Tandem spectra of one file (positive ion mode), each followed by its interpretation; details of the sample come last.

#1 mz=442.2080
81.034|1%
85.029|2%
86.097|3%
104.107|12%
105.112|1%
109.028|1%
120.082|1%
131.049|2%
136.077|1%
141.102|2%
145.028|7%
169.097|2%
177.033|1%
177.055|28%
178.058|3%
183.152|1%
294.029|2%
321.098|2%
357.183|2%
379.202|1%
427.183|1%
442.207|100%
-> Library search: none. No formula scored well. Small ions: 104.107 C5H14NO+, 86.097 C5H12N+, 85.029 C4H5O2+. Retention time: 1.9 min.

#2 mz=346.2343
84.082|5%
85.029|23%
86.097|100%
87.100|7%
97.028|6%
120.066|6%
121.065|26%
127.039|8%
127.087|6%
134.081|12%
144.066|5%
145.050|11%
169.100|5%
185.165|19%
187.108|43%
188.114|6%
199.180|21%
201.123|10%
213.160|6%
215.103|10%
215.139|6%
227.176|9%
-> C16H32N3O5+; most likely C16H31N3O5 as [M+H]+. No structure assigned. A better scan would help confirm this. Estimated probability 0.85. Retention time: 1.9 min.
Annotated peaks: 84.082: C5H10N+; 85.029: C4H5O2+; 86.097: C5H12N+; 97.028: C5H5O2+; 120.066: C4H10NO3+; 121.065: C8H9O+; 127.039: C6H7O3+; 127.087: C6H11N2O+; 134.081: C5H12NO3+; 144.066: C6H10NO3+; 145.050: C6H9O4+; 185.165: C10H21N2O+; 187.108: C8H15N2O3+; 199.180: C11H23N2O+; 201.123: C9H17N2O3+; 213.160: C11H21N2O2+; 215.103: C9H15N2O4+; 215.139: C10H19N2O3+; 227.176: C12H23N2O2+

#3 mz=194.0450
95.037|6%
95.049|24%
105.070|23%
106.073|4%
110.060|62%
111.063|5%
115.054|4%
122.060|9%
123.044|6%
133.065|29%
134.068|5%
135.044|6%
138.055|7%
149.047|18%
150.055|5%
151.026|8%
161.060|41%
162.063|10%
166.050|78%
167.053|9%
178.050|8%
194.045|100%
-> The ion is C9H8NO4+. Estimated probability 1.00. Retention time: 2.0 min.
Annotated peaks: 95.049: C6H7O+ (C3HNO3 lost); 110.060: C6H8NO+ (C3O3 lost); 122.060: C7H8NO+ (C2O3 lost); 123.044: C7H7O2+ (C2HNO2 lost); 135.044: C8H7O2+ (CHNO2 lost); 138.055: C7H8NO2+ (C2O2 lost); 149.047: C8H7NO2+•; 150.055: C8H8NO2+ (CO2 lost); 151.026: C7H5NO3+•; 166.050: C8H8NO3+ (CO lost); 194.045: C9H8NO4+ precursor
Chance of each structure: DIMBOA, COc1ccc2c(c1)OC(O)C(=O)N2O as [M+H-H2O]+: 0.30; COc1ccc2c(c1)N(O)C(=O)C2=O as [M+H]+: 0.05; something else: 0.65

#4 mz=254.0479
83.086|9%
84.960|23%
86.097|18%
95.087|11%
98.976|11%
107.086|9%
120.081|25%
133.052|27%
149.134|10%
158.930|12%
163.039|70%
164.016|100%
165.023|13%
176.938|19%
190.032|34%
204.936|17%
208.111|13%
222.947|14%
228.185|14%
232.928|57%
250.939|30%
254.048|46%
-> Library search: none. No formula scored well. Precursor loses CH2O2 + H2O to 190.032. Small ions: 120.081 C8H10N+, 107.086 C8H11+, 95.087 C7H11+. Retention time: 1.9 min.

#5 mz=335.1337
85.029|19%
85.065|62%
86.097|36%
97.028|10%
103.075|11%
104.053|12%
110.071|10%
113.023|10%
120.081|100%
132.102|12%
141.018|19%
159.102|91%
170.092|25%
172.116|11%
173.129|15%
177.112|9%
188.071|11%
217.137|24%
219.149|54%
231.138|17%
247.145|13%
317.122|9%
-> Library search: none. Formula candidates: C15H19N4O5+, score 0.18. Precursor loses C6H8O6 to 159.102. Small ions: 120.081 C8H10N+, 113.023 C5H5O3+, 86.097 C5H12N+, 85.029 C4H5O2+. Retention time: 2.0 min.

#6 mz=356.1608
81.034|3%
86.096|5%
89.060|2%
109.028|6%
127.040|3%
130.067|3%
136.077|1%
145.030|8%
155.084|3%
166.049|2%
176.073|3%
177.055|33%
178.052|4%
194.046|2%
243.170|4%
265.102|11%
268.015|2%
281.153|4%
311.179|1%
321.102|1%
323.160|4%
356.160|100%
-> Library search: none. No formula scored well. Small ions: 89.060 C4H9O2+, 86.096 C5H12N+, 81.034 C5H5O+. Retention time: 2.0 min.

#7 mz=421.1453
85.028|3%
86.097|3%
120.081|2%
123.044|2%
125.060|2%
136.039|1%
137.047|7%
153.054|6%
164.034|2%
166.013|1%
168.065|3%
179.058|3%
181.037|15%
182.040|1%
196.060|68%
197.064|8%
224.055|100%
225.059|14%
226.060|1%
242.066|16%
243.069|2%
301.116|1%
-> Likely COc1ccc2c(c1OC)OC(OC1OC(CO)C(O)C(O)C1O)C(=O)N2O or a close isomer (C16H21NO11, [M+NH4]+). Likely class: Organooxygen compounds. Estimated probability 0.72. Retention time: 2.0 min.
Annotated peaks: 153.054: C8H9O3+; 181.037: C8H7NO4+•; 196.060: C9H10NO4+; 224.055: C10H10NO5+; 242.066: C10H12NO6+
Chance of each structure for C16H21NO11 [M+NH4]+: COc1ccc2c(c1OC)OC(OC1OC(CO)C(O)C(O)C1O)C(=O)N2O: 0.72; something else: 0.28

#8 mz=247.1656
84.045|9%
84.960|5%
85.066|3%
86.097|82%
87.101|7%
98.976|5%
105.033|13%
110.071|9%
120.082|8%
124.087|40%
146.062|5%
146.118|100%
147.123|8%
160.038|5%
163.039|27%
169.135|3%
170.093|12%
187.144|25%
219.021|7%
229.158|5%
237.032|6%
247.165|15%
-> Best ion formula, uncertain: C11H23N2O4+. Estimated probability 0.59. Retention time: 1.9 min.
Annotated peaks: 84.045: C4H6NO+; 86.097: C5H12N+; 105.033: C7H5O+; 146.118: C7H16NO2+; 187.144: C9H19N2O2+ (C2H4O2 lost); 247.165: C11H23N2O4+ precursor

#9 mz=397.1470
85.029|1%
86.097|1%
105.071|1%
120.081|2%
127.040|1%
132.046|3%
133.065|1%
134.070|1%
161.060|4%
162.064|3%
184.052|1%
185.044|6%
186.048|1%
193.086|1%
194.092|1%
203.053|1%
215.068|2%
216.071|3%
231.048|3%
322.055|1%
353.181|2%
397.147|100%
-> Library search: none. No formula scored well. Small ions: 120.081 C8H10N+, 105.071 C8H9+, 86.097 C5H12N+, 85.029 C4H5O2+. Retention time: 2.0 min.

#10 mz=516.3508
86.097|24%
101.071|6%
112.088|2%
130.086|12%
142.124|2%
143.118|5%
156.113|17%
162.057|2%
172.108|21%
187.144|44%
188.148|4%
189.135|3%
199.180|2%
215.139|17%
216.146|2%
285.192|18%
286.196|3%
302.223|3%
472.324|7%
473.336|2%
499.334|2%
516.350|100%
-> C23H46N7O6+; most likely C23H45N7O6 as [M+H]+. No structure assigned. Estimated probability 0.81. Retention time: 1.9 min.
Annotated peaks: 86.097: C5H12N+; 101.071: C4H9N2O+; 130.086: C6H12NO2+; 143.118: C7H15N2O+; 156.113: C7H14N3O+; 172.108: C7H14N3O2+; 187.144: C9H19N2O2+; 189.135: C7H17N4O2+; 199.180: C11H23N2O+; 215.139: C10H19N2O3+; 216.146: C8H18N5O2+; 285.192: C13H25N4O3+; 472.324: C21H42N7O5+ (C2H4O lost); 516.350: C23H46N7O6+ precursor

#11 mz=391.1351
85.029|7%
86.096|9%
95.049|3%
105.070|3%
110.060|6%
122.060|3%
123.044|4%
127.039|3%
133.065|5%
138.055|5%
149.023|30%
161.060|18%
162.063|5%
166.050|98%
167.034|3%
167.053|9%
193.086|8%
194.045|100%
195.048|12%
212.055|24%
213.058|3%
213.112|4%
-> Likely DIMBOA + O-Hex, COc1ccc2c(c1)OC(OC1OC(CO)C(O)C(O)C1O)C(=O)N2O or a close isomer (C15H19NO10, [M+NH4]+). Likely class: Organooxygen compounds. Estimated probability 0.88. Retention time: 2.0 min.
Annotated peaks: 85.029: C4H5O2+; 86.096: C5H12N+; 110.060: C6H8NO+; 123.044: C7H7O2+; 133.065: C9H9O+; 138.055: C7H8NO2+; 149.023: C8H5O3+; 161.060: C10H9O2+; 166.050: C8H8NO3+; 193.086: C11H13O3+; 194.045: C9H8NO4+; 212.055: C9H10NO5+; 213.112: C11H17O4+
Chance of each structure for C15H19NO10 [M+NH4]+: DIMBOA + O-Hex, COc1ccc2c(c1)OC(OC1OC(CO)C(O)C(O)C1O)C(=O)N2O: 0.88; something else: 0.12

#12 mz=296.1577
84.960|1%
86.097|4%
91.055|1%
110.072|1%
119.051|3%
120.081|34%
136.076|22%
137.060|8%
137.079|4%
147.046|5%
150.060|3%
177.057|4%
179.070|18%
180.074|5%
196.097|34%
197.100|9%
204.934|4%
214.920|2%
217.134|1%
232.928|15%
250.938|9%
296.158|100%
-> C12H23N3NaO4+; most likely C12H23N3O4 as [M+Na]+. No structure assigned. This ion alone may not settle the call. Estimated probability 0.88. Retention time: 1.9 min.
Annotated peaks: 86.097: C5H12N+; 110.072: C5H8N3+; 120.081: C8H10N+; 136.076: C8H10NO+; 137.060: C8H9O2+; 179.070: C10H11O3+; 196.097: C10H14NO3+; 296.158: C12H23N3NaO4+ precursor

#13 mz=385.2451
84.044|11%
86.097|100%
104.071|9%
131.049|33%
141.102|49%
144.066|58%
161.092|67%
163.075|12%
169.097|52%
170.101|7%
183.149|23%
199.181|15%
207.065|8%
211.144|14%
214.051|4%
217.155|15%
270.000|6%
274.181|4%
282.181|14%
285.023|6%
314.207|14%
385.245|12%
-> C18H33N4O5+; most likely C18H32N4O5 as [M+H]+. No structure assigned. A better scan would help confirm this. Estimated probability 0.84. Retention time: 1.9 min.
Annotated peaks: 84.044: C4H6NO+; 86.097: C5H12N+; 104.071: C4H10NO2+; 131.049: C9H7O+; 141.102: C7H13N2O+; 144.066: C6H10NO3+; 161.092: C6H13N2O3+; 163.075: C10H11O2+; 169.097: C8H13N2O2+; 183.149: C10H19N2O+; 199.181: C11H23N2O+; 211.144: C11H19N2O2+; 217.155: C10H21N2O3+; 274.181: C17H24NO2+; 282.181: C14H24N3O3+; 314.207: C15H28N3O4+ (C3H5NO lost); 385.245: C18H33N4O5+ precursor
Chance of each structure for C18H32N4O5 [M+H]+: CC(C)CC(NC(=O)C1CCCN1C(=O)C(N)C(C)C)C(=O)NCC(=O)O (in silico): 0.12; CCC(C)C(NC(=O)C1CCCN1C(=O)C(N)C(C)C)C(=O)NCC(=O)O (in silico): 0.03; something else: 0.85

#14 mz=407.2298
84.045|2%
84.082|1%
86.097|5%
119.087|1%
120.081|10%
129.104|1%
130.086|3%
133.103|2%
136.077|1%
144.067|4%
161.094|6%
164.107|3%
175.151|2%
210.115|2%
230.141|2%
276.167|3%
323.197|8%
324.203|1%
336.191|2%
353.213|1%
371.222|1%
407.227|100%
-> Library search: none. No formula scored well. Small ions: 136.077 C8H10NO+, 120.081 C8H10N+, 119.087 C9H11+, 86.097 C5H12N+, 84.082 C5H10N+, 84.045 C4H6NO+. Retention time: 1.9 min.

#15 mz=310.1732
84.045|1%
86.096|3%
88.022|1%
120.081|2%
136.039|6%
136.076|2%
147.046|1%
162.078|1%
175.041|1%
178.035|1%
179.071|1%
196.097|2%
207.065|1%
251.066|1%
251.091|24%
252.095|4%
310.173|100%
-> The ion is C13H25N3NaO4+. This ion alone may not settle the call. Retention time: 2.0 min.

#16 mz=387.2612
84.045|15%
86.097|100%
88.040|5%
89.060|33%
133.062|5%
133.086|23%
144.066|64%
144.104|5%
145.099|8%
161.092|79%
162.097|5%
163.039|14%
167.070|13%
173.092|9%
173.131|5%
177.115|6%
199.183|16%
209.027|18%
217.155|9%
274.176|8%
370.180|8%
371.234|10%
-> C18H35N4O5+; most likely C18H34N4O5 as [M+H]+. No structure assigned. Estimated probability 0.76. Retention time: 1.9 min.
Annotated peaks: 84.045: C4H6NO+; 86.097: C5H12N+; 88.040: C3H6NO2+; 133.062: C4H9N2O3+; 144.066: C6H10NO3+; 161.092: C6H13N2O3+; 163.039: C9H7O3+; 167.070: C9H11O3+; 173.092: C7H13N2O3+; 217.155: C10H21N2O3+; 274.176: C12H24N3O4+

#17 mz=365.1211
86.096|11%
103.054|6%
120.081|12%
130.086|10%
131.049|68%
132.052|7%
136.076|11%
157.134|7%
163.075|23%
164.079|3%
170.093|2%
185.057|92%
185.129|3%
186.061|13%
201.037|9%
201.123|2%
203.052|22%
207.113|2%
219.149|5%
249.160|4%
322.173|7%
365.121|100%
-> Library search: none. No formula scored well. Precursor loses C6H12O6 to 185.057. Small ions: 120.081 C8H10N+, 103.054 C8H7+, 86.096 C5H12N+. Retention time: 1.9 min.

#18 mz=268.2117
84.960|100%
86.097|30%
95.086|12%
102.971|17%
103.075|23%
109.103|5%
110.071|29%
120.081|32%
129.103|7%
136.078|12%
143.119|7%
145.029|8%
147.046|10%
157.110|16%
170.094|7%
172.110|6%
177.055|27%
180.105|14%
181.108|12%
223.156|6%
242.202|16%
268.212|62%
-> Best ion formula, uncertain: C12H30NO5+. A better scan would help confirm this. Retention time: 2.0 min.

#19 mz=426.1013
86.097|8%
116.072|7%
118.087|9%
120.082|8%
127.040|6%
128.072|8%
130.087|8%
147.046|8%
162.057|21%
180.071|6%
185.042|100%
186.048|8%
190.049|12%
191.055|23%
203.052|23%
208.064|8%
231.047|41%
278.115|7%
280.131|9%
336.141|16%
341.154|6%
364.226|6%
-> C16H21NNaO11+; most likely C16H21NO11 as [M+Na]+. No structure assigned. A better scan would help confirm this. Estimated probability 0.89. Retention time: 2.0 min.
Annotated peaks: 86.097: C5H12N+; 118.087: C5H12NO2+; 127.040: C6H7O3+; 130.087: C6H12NO2+; 185.042: C6H10NaO5+; 191.055: C7H11O6+; 203.052: C6H12NaO6+; 231.047: C7H12NaO7+
Chance of each structure for C16H21NO11 [M+Na]+: COc1ccc2c(c1OC)OC(OC1OC(CO)C(O)C(O)C1O)C(=O)N2O: 0.42; COc1ccc2c(c1)OC(O)(C1(O)C(O)OC(CO)C(O)C1O)C(=O)N2OC: 0.04; COc1cc2c(cc1OC)N(O)C(=O)C(OC1OC(CO)C(O)C(O)C1O)O2 (in silico): 0.03; COc1c(CO)ccc2c1OC(OC1OC(CO)C(O)C(O)C1O)C(=O)N2O: 0.03; something else: 0.48

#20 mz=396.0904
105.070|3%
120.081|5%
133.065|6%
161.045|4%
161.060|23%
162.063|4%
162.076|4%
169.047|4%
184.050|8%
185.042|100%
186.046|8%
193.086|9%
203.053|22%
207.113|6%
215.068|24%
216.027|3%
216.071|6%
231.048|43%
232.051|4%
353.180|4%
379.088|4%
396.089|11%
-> Tentatively DIMBOA + O-Hex, COc1ccc2c(c1)OC(OC1OC(CO)C(O)C(O)C1O)C(=O)N2O or a related isomer (C15H19NO10, [M+Na]+). A better scan would help confirm this. Estimated probability 0.55. Retention time: 2.0 min.
Annotated peaks: 120.081: C8H10N+; 133.065: C9H9O+; 161.060: C10H9O2+; 162.076: C6H12NO4+; 185.042: C6H10NaO5+; 193.086: C11H13O3+; 203.053: C6H12NaO6+; 215.068: C11H12NaO3+; 231.048: C7H12NaO7+; 396.089: C15H19NNaO10+ precursor
Chance of each structure for C15H19NO10 [M+Na]+: DIMBOA + O-Hex, COc1ccc2c(c1)OC(OC1OC(CO)C(O)C(O)C1O)C(=O)N2O: 0.55; O=C1C(OC2OC(CO)C(O)C(O)C2O)Oc2cc(CO)ccc2N1O: 0.04; something else: 0.41

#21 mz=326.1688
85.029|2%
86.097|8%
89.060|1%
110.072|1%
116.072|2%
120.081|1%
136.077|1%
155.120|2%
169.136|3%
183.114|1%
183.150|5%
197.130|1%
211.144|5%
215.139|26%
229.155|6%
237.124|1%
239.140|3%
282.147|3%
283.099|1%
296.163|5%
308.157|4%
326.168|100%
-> C13H25N3NaO5+; most likely C13H25N3O5 as [M+Na]+. No structure assigned. This ion alone may not settle the call. Estimated probability 0.90. Retention time: 1.9 min.
Annotated peaks: 85.029: C4H5O2+; 86.097: C5H12N+; 89.060: C4H9O2+; 110.072: C5H8N3+; 183.150: C10H19N2O+; 211.144: C11H19N2O2+; 215.139: C10H19N2O3+; 229.155: C11H21N2O3+ (C2H4NNaO2 lost); 239.140: C12H19N2O3+ (CH6NNaO2 lost); 308.157: C13H23N3NaO4+ (H2O lost); 326.168: C13H25N3NaO5+ precursor

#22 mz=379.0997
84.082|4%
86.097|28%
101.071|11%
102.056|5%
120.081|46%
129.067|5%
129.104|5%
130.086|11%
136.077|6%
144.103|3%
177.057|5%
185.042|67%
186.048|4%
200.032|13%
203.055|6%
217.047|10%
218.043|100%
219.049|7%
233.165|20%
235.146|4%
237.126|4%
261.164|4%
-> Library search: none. No formula scored well. Precursor loses C6H10O5 to 217.047. Small ions: 120.081 C8H10N+, 101.071 C4H9N2O+, 86.097 C5H12N+. Retention time: 1.9 min.

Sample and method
Source: Zea mays
Acquired on: Q-Exactive
Preparation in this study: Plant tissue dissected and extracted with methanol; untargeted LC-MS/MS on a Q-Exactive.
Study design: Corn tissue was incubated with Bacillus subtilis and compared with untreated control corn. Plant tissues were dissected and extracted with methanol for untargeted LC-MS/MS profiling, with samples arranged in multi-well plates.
This injection: material: corn plant tissue; treatment: untreated control; extract: methanol
Title: Corn-Bacillus Interaction V
